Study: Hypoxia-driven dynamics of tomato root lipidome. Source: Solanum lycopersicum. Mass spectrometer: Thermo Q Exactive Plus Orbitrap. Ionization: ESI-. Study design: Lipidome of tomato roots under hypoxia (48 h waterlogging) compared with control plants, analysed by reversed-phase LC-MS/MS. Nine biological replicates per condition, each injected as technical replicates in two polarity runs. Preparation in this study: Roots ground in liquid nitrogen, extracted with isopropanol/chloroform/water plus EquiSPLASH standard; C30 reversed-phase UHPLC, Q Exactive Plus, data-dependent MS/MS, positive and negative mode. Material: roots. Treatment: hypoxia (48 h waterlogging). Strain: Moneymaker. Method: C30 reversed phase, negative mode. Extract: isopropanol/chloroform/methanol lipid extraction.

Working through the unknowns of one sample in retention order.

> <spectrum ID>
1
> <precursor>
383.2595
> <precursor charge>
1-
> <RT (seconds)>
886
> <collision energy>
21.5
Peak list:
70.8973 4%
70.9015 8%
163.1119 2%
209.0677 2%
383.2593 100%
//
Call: Best ion formula, uncertain: C25H35O3-. A better scan would help confirm this.

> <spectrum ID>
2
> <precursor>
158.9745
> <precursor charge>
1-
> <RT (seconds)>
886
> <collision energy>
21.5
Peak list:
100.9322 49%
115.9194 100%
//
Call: Likely inorganic or metal-containing ion.

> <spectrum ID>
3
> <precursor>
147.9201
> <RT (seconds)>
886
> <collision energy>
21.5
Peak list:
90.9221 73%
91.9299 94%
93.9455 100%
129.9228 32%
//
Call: Likely inorganic or metal-containing ion.

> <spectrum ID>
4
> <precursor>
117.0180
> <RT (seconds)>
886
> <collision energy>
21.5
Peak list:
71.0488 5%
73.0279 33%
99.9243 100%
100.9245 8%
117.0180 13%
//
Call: Likely inorganic or metal-containing ion. The spectrum may be mixed.

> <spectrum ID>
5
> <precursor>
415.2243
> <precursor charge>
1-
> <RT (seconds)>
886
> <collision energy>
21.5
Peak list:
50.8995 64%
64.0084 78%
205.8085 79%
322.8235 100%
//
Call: Best ion formula, uncertain: C23H31N2O5-. This ion alone may not settle the call. Some main peaks are unassigned, so the spectrum may be mixed.

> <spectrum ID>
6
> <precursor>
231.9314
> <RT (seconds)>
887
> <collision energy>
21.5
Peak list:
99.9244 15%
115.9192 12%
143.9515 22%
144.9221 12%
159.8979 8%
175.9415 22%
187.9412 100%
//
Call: Likely inorganic or metal-containing ion.

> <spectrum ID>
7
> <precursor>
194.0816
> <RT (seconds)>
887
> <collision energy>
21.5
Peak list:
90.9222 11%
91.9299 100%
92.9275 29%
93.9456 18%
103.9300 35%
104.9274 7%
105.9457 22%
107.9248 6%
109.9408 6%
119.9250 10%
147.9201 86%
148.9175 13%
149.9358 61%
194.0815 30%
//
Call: Likely inorganic or metal-containing ion. The spectrum may be mixed.

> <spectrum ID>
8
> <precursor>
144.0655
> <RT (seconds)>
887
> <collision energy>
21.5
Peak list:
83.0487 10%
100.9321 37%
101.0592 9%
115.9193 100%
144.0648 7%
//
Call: Likely inorganic or metal-containing ion.

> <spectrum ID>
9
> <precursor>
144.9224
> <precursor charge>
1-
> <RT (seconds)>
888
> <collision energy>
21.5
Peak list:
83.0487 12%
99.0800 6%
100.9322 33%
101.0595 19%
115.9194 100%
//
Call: Likely inorganic or metal-containing ion.

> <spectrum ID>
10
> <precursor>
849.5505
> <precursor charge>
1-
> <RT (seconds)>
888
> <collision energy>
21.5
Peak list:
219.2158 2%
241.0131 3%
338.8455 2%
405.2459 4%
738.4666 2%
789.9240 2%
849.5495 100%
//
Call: Best ion formula, uncertain: C44H82O13P-.

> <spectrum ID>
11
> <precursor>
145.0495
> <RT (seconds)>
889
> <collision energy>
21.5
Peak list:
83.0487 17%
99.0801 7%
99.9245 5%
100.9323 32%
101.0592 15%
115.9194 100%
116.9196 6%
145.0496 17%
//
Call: Likely inorganic or metal-containing ion. The spectrum may be mixed.

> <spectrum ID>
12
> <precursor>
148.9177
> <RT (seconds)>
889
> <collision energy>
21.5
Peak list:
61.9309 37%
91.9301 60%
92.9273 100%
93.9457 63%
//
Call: Likely inorganic or metal-containing ion.

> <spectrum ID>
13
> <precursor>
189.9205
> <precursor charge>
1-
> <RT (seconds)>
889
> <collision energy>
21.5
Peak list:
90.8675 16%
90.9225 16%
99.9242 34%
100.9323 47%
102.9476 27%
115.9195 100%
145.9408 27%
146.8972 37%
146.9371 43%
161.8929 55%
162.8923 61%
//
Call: Likely inorganic or metal-containing ion.

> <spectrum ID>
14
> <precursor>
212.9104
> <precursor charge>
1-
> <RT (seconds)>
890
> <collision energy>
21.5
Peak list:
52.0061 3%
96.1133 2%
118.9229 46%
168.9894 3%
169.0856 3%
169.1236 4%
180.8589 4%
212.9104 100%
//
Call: Likely inorganic or metal-containing ion. A better scan would help confirm this.

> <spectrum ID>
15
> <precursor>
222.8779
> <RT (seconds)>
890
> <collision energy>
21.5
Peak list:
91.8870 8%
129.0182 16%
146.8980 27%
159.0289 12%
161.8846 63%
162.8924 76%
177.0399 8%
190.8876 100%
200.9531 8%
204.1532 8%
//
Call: Likely inorganic or metal-containing ion.

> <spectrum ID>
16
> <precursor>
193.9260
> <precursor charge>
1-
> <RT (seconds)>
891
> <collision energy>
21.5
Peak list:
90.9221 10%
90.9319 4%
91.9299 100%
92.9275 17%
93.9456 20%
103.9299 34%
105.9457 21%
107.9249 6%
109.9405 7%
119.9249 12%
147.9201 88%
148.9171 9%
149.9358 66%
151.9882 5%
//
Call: Likely inorganic or metal-containing ion.

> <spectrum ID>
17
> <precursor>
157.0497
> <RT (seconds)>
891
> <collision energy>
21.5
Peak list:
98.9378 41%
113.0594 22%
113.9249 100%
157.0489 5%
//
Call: Likely inorganic or metal-containing ion. The spectrum may be mixed.

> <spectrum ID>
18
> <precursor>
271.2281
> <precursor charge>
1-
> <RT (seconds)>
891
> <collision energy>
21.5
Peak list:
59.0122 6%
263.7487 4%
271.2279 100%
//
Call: Best ion formula, uncertain: C16H31O3-. A better scan would help confirm this.

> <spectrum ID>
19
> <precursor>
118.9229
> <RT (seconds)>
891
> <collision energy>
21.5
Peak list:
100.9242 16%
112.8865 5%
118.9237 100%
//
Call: Likely inorganic or metal-containing ion. A better scan would help confirm this. The spectrum may be mixed.

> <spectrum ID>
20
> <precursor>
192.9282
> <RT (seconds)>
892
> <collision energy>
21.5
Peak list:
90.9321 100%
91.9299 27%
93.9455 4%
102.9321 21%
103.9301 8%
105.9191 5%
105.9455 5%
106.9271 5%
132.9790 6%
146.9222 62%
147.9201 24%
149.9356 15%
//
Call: Likely inorganic or metal-containing ion.

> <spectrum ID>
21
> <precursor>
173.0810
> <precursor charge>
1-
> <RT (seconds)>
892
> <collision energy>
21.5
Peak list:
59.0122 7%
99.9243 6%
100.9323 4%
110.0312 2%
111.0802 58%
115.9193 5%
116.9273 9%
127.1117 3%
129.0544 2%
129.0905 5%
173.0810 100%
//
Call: Likely inorganic or metal-containing ion. A better scan would help confirm this.

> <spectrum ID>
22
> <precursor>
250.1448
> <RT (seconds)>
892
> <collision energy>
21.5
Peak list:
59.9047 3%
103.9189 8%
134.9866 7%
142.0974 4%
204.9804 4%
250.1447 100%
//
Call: Likely inorganic or metal-containing ion. A better scan would help confirm this.

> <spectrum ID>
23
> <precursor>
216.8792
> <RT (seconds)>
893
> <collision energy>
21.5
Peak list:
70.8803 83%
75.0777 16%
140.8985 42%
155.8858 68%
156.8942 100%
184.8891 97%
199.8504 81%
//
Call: Likely inorganic or metal-containing ion. The spectrum may be mixed.

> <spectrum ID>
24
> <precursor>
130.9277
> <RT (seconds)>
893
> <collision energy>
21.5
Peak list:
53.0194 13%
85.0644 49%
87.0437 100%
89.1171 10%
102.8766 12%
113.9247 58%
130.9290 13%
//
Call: Likely inorganic or metal-containing ion. A better scan would help confirm this. The spectrum may be mixed.

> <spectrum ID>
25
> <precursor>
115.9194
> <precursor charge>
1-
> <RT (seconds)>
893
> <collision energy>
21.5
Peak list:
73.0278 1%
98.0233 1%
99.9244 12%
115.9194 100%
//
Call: Likely inorganic or metal-containing ion.

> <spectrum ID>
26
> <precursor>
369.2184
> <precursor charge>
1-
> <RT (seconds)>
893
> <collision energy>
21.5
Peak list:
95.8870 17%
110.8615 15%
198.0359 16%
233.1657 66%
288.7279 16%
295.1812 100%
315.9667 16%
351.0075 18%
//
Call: The ion is C22H29N2O3-. A better scan would help confirm this.
Peak formulas, by exact mass: 295.1812: C19H23N2O- loss of C3H6O2; 233.1657: C14H21N2O- loss of C8H8O2

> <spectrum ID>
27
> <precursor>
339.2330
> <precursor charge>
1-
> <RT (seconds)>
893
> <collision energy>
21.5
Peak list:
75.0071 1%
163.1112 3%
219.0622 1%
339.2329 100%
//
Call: Best ion formula, uncertain: C23H31O2-.

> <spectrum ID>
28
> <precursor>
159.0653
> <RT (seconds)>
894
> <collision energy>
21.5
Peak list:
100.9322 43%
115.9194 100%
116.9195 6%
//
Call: Likely inorganic or metal-containing ion. The spectrum may be mixed.

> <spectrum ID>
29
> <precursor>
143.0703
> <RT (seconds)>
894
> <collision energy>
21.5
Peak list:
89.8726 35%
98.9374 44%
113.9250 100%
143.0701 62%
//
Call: Likely inorganic or metal-containing ion. A better scan would help confirm this. The spectrum may be mixed.
